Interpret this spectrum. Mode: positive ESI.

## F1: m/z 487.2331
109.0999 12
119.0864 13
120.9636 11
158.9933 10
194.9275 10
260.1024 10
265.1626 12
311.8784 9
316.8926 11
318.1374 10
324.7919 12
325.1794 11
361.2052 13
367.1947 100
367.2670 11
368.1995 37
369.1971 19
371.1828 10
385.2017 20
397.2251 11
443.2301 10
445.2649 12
Tentative composition C27H35O8+. Elutes at 437 s.

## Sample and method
Species: Acropora yongei
Acquired on: maXis
Run details: method: C18 UPLC, positive ESI, maXis Q-TOF; material: coral tissue extract; extract: 70% methanol
Title: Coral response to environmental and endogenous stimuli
